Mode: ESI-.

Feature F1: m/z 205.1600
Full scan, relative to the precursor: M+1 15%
(182.2994) 1; (189.1287) 4 "C13H17O- loss of CH4"; (191.7684) 1; (205.1603) 100 "precursor"
Identity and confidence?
Likely formula C14H22O ([M-H]-, ion C14H21O-). Elutes at 8.3 min.
Structure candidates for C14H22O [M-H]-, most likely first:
- 2,4-di-tert-Butylphenol, CC(C)(C)c1ccc(O)c(C(C)(C)C)c1: 10%
- 2,6-Di-tert-butylphenol, CC(C)(C)c1cccc(C(C)(C)C)c1O: 7%
- 2,5-Di-tert-butylphenol, CC(C)(C)c1ccc(C(C)(C)C)c(O)c1: 6%
- 3,5-Di-tert-butylphenol, CC(C)(C)c1cc(O)cc(C(C)(C)C)c1: 4%
- other: 73%

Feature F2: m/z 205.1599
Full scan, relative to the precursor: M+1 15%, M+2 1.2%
(163.1797) 1; (189.1286) 3 "C13H17O- loss of CH4"; (190.1366) 1 "C13H18O-•"; (205.1605) 100 "precursor"
Best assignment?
[M-H]- of C14H22O; a weak lead is 2,4-di-tert-Butylphenol, CC(C)(C)c1ccc(O)c(C(C)(C)C)c1 or something close to it. Elutes at 8.3 min.
Structure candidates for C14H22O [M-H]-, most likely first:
- 2,4-di-tert-Butylphenol, CC(C)(C)c1ccc(O)c(C(C)(C)C)c1: 43%
- 2,6-Di-tert-butylphenol, CC(C)(C)c1cccc(C(C)(C)C)c1O: 35%
- 2,5-Di-tert-butylphenol, CC(C)(C)c1ccc(C(C)(C)C)c(O)c1: 9%
- other: 13%

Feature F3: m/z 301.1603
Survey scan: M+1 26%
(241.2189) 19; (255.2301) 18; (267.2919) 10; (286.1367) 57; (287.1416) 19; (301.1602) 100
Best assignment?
Best ion formula, uncertain: C22H21O-. This scan alone may not settle the call. Elutes at 8.3 min.

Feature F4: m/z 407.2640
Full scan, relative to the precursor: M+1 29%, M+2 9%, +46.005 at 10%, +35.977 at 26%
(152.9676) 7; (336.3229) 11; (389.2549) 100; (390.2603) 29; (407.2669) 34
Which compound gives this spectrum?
Best ion formula, uncertain: C24H39O3S-. This scan alone may not settle the call. Elutes at 8.6 min.

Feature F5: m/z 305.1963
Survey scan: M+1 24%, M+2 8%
(219.0884) 100 "C9H15O6- loss of C6H14"; (289.1628) 43; (305.1971) 62 "precursor"
Which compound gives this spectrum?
Best ion formula, uncertain: C15H29O6-. This scan alone may not settle the call. Elutes at 8.1 min.

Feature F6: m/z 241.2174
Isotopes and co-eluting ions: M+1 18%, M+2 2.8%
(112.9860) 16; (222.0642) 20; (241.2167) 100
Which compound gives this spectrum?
Best ion formula, uncertain: C15H29O2-. Elutes at 8.3 min.

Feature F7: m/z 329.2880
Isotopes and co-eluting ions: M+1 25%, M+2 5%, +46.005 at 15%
(311.2770) 10 "C20H39S- loss of H2O"; (313.2535) 6; (329.2883) 100 "precursor"
Annotation?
Best ion formula, uncertain: C20H41OS-. This scan alone may not settle the call. Elutes at 8.7 min.

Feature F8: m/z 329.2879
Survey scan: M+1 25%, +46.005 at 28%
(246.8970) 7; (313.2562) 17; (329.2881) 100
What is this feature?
Ion formula C20H39O3-; adduct and structure open. The selected precursor is its M+2 isotope peak. Elutes at 8.1 min.

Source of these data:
Sample origin: Asparagopsis taxiformis
Acquired on: Bruker timsTOF
Study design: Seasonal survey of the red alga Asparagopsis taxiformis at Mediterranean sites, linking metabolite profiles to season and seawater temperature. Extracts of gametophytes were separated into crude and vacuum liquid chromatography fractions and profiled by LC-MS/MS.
Sampling year: 2022
Material: gametophyte thalli
Time: Fall
Run details: site: Bat galim; fractiontype: D'
Dataset: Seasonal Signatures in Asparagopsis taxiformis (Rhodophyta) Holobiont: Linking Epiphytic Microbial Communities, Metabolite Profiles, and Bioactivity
